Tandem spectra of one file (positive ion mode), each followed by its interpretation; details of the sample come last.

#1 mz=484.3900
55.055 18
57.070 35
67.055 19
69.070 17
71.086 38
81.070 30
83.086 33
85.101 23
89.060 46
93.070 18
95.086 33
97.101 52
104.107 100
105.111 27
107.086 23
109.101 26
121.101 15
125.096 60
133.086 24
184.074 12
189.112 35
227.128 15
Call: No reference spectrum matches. No confident formula. Small ions: 109.101 C8H13+, 107.086 C8H11+, 104.107 C5H14NO+, 97.101 C7H13+, 95.086 C7H11+, 93.070 C7H9+, 89.060 C4H9O2+, 85.101 C6H13+, 83.086 C6H11+, 81.070 C6H9+, 71.086 C5H11+, 69.070 C5H9+, 67.055 C5H7+, 57.070 C4H9+, 55.055 C4H7+. Possible markers: 104.107 (choline), 89.060 (polyethylene glycol unit). Elutes at 5.2 min.

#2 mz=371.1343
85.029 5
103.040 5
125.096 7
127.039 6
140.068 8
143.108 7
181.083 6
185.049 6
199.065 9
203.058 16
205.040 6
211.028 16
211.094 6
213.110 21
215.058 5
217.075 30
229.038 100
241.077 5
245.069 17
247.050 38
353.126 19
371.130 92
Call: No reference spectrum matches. No confident formula. Small ions: 103.040 C4H7O3+, 85.029 C4H5O2+. Elutes at 1.0 min.

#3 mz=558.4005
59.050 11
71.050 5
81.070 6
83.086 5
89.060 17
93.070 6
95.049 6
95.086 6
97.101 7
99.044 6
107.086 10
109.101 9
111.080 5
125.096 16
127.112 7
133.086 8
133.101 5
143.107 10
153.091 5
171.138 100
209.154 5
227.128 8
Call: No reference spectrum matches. Formula candidates: C30H56NO8+ 0.76. If C30H56NO8+: fragments: 227.128 C12H19O4+, 209.154 C13H21O2+, 171.138 C10H19O2+, 153.091 C9H13O2+, 143.107 C8H15O2+, 127.112 C8H15O+, 111.080 C7H11O+, 109.101 C8H13+, 107.086 C8H11+, 99.044 C5H7O2+, 97.101 C7H13+, 95.086 C7H11+, 95.049 C6H7O+, 93.070 C7H9+, 83.086 C6H11+, 81.070 C6H9+, 71.050 C4H7O+, 59.050 C3H7O+. Elutes at 4.5 min.

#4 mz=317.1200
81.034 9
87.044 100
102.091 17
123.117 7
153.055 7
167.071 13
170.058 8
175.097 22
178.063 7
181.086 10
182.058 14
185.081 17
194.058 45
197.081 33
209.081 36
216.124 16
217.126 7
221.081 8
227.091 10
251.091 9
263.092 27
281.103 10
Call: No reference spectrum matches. No confident formula. Small ions: 123.117 C9H15+, 87.044 C4H7O2+, 81.034 C5H5O+. Elutes at 1.3 min.

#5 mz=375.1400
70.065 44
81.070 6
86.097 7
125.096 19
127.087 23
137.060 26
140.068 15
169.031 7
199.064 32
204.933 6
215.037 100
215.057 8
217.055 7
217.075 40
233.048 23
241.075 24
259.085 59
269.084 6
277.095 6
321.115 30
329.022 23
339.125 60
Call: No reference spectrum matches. No confident formula. Small ions: 86.097 C5H12N+, 81.070 C6H9+, 70.065 C4H8N+. Possible markers: 70.065 (proline immonium). Elutes at 1.0 min.

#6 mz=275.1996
67.055 29 C5H7+
69.070 34 C5H9+
71.086 27 C5H11+
81.070 60 C6H9+
93.070 38 C7H9+
95.086 70 C7H11+
99.080 26 C6H11O+
105.070 34 C8H9+
107.086 25 C8H11+
109.101 48 C8H13+
119.086 36 C9H11+
121.101 25
133.101 45
145.101 23 C11H13+
147.117 30 C11H15+
159.117 38 C12H15+
161.096 23 C11H13O+
203.180 28 C15H23+ loss of C3H4O2
211.206 59
212.237 74
257.190 29 C18H25O+ loss of H2O
275.200 100 C18H27O2+ (precursor)
Call: Composition C18H27O2+; not identified further. Confidence 0.99. Elutes at 4.6 min.

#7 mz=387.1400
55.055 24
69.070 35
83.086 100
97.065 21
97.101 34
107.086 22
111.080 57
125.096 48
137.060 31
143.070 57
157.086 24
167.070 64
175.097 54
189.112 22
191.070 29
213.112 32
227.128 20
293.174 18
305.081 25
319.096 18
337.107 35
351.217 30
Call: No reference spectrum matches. No confident formula. Small ions: 157.086 C8H13O3+, 107.086 C8H11+, 97.101 C7H13+, 83.086 C6H11+, 69.070 C5H9+, 55.055 C4H7+. Elutes at 3.5 min.

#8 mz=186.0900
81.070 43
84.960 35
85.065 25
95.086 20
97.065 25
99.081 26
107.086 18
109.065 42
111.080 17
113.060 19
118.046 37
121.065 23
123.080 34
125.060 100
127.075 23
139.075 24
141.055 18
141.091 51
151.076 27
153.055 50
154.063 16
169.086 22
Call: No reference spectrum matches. No confident formula. Small ions: 107.086 C8H11+, 97.065 C6H9O+, 95.086 C7H11+, 81.070 C6H9+. Elutes at 0.9 min.

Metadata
Species: Homo sapiens
MS platform: Q Exactive
Study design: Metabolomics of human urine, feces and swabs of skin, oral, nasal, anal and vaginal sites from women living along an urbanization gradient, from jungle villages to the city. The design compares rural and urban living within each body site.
Material: oral cavity
Extract: ethanol-water (9:1)
Method: C18 positive ESI, Q Exactive
Clinical group: healthy
Title: Amerindians UrbanizationGradient
Accession: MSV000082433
